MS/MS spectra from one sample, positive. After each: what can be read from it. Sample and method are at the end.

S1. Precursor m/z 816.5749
545.4562 = 1.000 C35H61O4+
547.4717 = 0.367 C35H63O4+
519.4407 = 0.333 C33H59O4+
573.4875 = 0.250 C37H65O4+
184.0734 = 0.075
534.4882 = 0.062 C34H64NO3+
237.2213 = 0.035
311.2578 = 0.026
235.2056 = 0.025
799.6788 = 0.022
Assignment: Tentative composition C44H83NO10P+. (p = 0.62). tR 1330 s.

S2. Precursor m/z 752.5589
479.4095 = 1.000 C30H55O4+
481.4250 = 0.900 C30H57O4+
493.4254 = 0.686 C31H57O4+
563.5039 = 0.686 C36H67O4+
453.3933 = 0.515 C28H53O4+
467.4097 = 0.514 C29H55O4+
535.4722 = 0.333 C34H63O4+
465.3934 = 0.286 C29H53O4+
495.4417 = 0.286 C31H59O4+
451.3792 = 0.174 C28H51O4+
Assignment: Tentative composition C43H79NO7P+. The call may need more than this one scan. (p = 0.69). tR 1342 s.

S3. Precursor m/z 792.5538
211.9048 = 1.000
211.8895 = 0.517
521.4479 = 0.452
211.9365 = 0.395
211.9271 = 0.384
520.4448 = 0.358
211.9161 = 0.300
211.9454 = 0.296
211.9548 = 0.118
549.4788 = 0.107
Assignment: Tentative composition C45H79NO8P+. Much of the strong signal is not assigned to this ion. tR 1338 s.

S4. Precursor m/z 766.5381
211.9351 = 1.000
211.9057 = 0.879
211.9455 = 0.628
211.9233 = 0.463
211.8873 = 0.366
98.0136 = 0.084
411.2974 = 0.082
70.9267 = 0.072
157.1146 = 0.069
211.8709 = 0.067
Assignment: Tentative composition C43H77NO8P+. The call may need more than this one scan. Much of the strong signal is not assigned to this ion. tR 1316 s.

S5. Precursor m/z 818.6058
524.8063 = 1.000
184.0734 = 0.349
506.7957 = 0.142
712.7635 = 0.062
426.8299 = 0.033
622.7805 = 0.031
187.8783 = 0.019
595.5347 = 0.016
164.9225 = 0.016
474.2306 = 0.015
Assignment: Tentative composition C48H85NO7P+. A better scan would help confirm this. Much of the strong signal is not assigned to this ion. tR 1313 s.

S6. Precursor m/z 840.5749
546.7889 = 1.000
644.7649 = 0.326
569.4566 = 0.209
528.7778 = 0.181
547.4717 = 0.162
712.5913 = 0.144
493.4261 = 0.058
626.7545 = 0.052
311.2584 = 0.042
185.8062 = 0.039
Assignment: Tentative composition C46H83NO10P+. A better scan would help confirm this. Much of the strong signal is not assigned to this ion. tR 1315 s.

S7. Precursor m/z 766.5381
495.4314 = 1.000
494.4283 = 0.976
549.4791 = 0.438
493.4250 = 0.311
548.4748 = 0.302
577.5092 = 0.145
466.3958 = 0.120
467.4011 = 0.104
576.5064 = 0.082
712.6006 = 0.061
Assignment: Tentative composition C43H77NO8P+. tR 1319 s.

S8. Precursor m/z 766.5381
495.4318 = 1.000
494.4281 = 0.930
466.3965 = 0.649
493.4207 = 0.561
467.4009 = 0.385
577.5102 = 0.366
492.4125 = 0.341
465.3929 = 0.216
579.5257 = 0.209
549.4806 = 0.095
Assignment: Tentative composition C43H77NO8P+. tR 1335 s.

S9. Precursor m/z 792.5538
521.4477 = 1.000
520.4442 = 0.942
549.4793 = 0.387
548.4761 = 0.331
519.4405 = 0.280 C33H59O4+
493.4212 = 0.107
547.4697 = 0.103
494.4273 = 0.081
492.4126 = 0.071
495.4305 = 0.061
Assignment: Tentative composition C45H79NO8P+. (p = 0.58). tR 1332 s.

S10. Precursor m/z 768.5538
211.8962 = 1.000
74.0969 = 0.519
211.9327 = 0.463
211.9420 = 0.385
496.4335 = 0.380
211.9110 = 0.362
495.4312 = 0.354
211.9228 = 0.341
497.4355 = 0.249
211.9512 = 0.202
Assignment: Tentative composition C43H79NO8P+. Much of the strong signal is not assigned to this ion. tR 1320 s.

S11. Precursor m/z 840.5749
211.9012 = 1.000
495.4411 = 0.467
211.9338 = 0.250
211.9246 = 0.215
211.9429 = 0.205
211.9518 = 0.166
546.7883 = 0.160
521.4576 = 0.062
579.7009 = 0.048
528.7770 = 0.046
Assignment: Tentative composition C46H83NO10P+. A better scan would help confirm this. Much of the strong signal is not assigned to this ion. tR 1335 s.

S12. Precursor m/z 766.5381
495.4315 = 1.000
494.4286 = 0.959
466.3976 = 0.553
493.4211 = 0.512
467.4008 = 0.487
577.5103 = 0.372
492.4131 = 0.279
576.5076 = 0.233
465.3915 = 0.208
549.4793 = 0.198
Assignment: Tentative composition C43H77NO8P+. tR 1332 s.

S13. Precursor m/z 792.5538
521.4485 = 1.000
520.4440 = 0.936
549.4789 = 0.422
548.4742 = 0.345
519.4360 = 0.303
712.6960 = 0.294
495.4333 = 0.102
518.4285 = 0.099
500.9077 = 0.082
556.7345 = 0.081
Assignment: Tentative composition C45H79NO8P+. tR 1335 s.

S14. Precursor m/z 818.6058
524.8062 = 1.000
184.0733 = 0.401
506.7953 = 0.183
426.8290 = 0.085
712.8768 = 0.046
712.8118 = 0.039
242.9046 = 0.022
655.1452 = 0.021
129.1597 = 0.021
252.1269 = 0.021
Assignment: Tentative composition C48H85NO7P+. A better scan would help confirm this. Much of the strong signal is not assigned to this ion. tR 1317 s.

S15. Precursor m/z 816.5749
545.4564 = 1.000 C35H61O4+
521.4564 = 0.501 C33H61O4+
547.4720 = 0.433 C35H63O4+
571.4714 = 0.237 C37H63O4+
543.4413 = 0.188 C35H59O4+
184.0737 = 0.182
467.4078 = 0.169
627.5355 = 0.097 C41H71O4+
712.8399 = 0.093
495.4393 = 0.084
Assignment: Tentative composition C44H83NO10P+. tR 1339 s.

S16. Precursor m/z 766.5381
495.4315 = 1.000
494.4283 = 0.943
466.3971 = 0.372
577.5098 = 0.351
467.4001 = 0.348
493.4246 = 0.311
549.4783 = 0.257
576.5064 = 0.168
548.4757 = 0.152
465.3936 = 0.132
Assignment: Tentative composition C43H77NO8P+. tR 1325 s.

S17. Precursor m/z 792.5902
521.4472 = 1.000
520.4440 = 0.890
549.4786 = 0.490
548.4755 = 0.361
519.4407 = 0.278 C33H59O4+
547.4725 = 0.089 C35H63O4+
238.2242 = 0.038
237.2216 = 0.031
775.6693 = 0.015
209.1901 = 0.014
Assignment: Tentative composition C46H83NO7P+. (p = 0.59). tR 1323 s.

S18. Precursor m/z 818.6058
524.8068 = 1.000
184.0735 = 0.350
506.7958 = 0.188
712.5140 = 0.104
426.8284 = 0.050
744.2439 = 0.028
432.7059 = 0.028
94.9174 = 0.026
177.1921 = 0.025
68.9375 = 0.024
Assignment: Tentative composition C48H85NO7P+. A better scan would help confirm this. Much of the strong signal is not assigned to this ion. tR 1320 s.

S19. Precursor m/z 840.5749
521.4572 = 1.000 C33H61O4+
546.7881 = 0.332
712.0460 = 0.277
569.4557 = 0.247
493.4245 = 0.120 C31H57O4+
102.0915 = 0.107
285.2417 = 0.094 C17H33O3+
595.4709 = 0.093
711.9744 = 0.091
547.4694 = 0.082
Assignment: Tentative composition C46H83NO10P+. tR 1325 s.

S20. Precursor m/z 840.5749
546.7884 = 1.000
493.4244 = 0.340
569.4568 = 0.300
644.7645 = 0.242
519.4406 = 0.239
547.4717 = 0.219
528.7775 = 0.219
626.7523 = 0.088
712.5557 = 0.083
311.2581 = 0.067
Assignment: Tentative composition C46H83NO10P+. A better scan would help confirm this. Much of the strong signal is not assigned to this ion. tR 1319 s.

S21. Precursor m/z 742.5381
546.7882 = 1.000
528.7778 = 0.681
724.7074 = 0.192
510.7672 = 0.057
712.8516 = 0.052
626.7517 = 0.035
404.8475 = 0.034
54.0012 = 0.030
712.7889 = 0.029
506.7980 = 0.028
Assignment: Tentative composition C41H77NO8P+. The call may need more than this one scan. Much of the strong signal is not assigned to this ion. tR 1317 s.

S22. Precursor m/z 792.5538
521.4474 = 1.000
520.4442 = 0.916
549.4786 = 0.435
548.4755 = 0.354
519.4407 = 0.296 C33H59O4+
547.4716 = 0.101 C35H63O4+
495.4316 = 0.047
494.4289 = 0.046
493.4181 = 0.041
575.4963 = 0.034
Assignment: Tentative composition C45H79NO8P+. (p = 0.58). tR 1328 s.

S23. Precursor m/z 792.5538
521.4473 = 1.000
520.4441 = 0.928
549.4785 = 0.463
548.4754 = 0.373
519.4407 = 0.245 C33H59O4+
547.4722 = 0.107 C35H63O4+
237.2211 = 0.028
238.2250 = 0.022
210.1937 = 0.011
209.1899 = 0.010
Assignment: Tentative composition C45H79NO8P+. (p = 0.58). tR 1322 s.

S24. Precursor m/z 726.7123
377.3200 = 1.000 C28H41+
365.3203 = 0.116 C27H41+
393.3147 = 0.108
395.3297 = 0.086
411.3256 = 0.039
125.1326 = 0.019
709.5757 = 0.016
269.1899 = 0.015
712.8193 = 0.011
Assignment: [M+NH4]+ of C49H88O2; a weak lead is CCCCCCCCCCCCCCCCCCCCCC(=O)OC1CCC2(C)C(=CCC3C2CCC2(C)C(C(C)CCCC(C)C)CCC32)C1 or something close to it. (p = 0.55). tR 1324 s.

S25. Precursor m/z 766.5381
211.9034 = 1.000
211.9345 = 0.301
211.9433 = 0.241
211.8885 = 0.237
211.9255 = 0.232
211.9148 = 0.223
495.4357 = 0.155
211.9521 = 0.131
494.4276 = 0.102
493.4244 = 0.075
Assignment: Tentative composition C43H77NO8P+. Much of the strong signal is not assigned to this ion. tR 1341 s.

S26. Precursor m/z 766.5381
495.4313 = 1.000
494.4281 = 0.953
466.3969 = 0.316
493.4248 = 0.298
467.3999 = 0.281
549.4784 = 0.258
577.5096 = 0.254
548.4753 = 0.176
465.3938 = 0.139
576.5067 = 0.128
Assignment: Tentative composition C43H77NO8P+. tR 1322 s.

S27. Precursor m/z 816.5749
545.4562 = 1.000 C35H61O4+
521.4562 = 0.462 C33H61O4+
547.4717 = 0.378 C35H63O4+
571.4716 = 0.302 C37H63O4+
184.0731 = 0.119
519.4401 = 0.116 C33H59O4+
573.4880 = 0.112 C37H65O4+
543.4398 = 0.085 C35H59O4+
493.4246 = 0.085 C31H57O4+
517.4239 = 0.078
Assignment: Tentative composition C44H83NO10P+. tR 1336 s.

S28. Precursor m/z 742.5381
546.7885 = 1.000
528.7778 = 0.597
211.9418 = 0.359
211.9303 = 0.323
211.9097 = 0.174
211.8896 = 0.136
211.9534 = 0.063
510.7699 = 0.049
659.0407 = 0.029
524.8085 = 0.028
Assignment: Tentative composition C41H77NO8P+. The call may need more than this one scan. Much of the strong signal is not assigned to this ion. tR 1314 s.

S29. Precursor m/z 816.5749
545.4563 = 1.000 C35H61O4+
547.4718 = 0.305 C35H63O4+
519.4406 = 0.293 C33H59O4+
573.4876 = 0.272 C37H65O4+
184.0732 = 0.080
713.0226 = 0.019
547.4270 = 0.014
311.2577 = 0.014
121.1014 = 0.013
263.2370 = 0.011
Assignment: Tentative composition C44H83NO10P+. (p = 0.62). tR 1327 s.

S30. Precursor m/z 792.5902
521.4475 = 1.000
520.4445 = 0.944
549.4786 = 0.404
548.4752 = 0.340
519.4397 = 0.325 C33H59O4+
547.4682 = 0.123
492.4115 = 0.116
495.4328 = 0.093
493.4189 = 0.090
494.4269 = 0.084
Assignment: Tentative composition C46H83NO7P+. (p = 0.59). tR 1333 s.

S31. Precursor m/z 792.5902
521.4473 = 1.000
520.4444 = 0.893
549.4790 = 0.464
548.4756 = 0.369
519.4409 = 0.283 C33H59O4+
547.4708 = 0.100
493.4182 = 0.061
495.4325 = 0.055
492.4132 = 0.051
494.4293 = 0.051
Assignment: Tentative composition C46H83NO7P+. (p = 0.59). tR 1329 s.

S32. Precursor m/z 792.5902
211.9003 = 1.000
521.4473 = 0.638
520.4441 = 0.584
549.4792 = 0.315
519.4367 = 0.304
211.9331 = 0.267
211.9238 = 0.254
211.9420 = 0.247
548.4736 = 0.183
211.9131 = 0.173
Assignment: Tentative composition C46H83NO7P+. The call may need more than this one scan. Much of the strong signal is not assigned to this ion. tR 1336 s.

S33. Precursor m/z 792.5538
521.4473 = 1.000
520.4442 = 0.892
549.4786 = 0.405
548.4756 = 0.345
519.4409 = 0.267 C33H59O4+
547.4721 = 0.096 C35H63O4+
237.2212 = 0.035
238.2249 = 0.019
494.4266 = 0.018
209.1903 = 0.016
Assignment: Tentative composition C45H79NO8P+. (p = 0.58). tR 1325 s.

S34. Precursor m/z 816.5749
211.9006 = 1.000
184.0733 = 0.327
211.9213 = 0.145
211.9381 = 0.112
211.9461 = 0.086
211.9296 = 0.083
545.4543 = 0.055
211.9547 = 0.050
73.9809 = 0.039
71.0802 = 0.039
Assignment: Tentative composition C44H83NO10P+. The call may need more than this one scan. Much of the strong signal is not assigned to this ion. tR 1324 s.

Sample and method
Organism or sample type: Saccharomyces cerevisiae
Instrument: Q Exactive
Study design: Targeted lipidomics validation of LipidCreator transition lists in a yeast lipid matrix. Target lipids were spiked into Saccharomyces cerevisiae extract alongside decoy lipids to assess true and false identifications. No experimental group comparison is designed.
Sample metadata: method: LC-MS PRM, Q Exactive HF, C18 reverse phase; material: yeast lipid extract spiked with target lipid standards
Study: MetaboLights MTBLS1376 - GNPS LipidCreator workbench to probe the lipidomic landscape - Targeted lipidomics analysis of S. cerevisiae to determine true and false identification
Keywords: GNPS Metabolomics MetaboLights
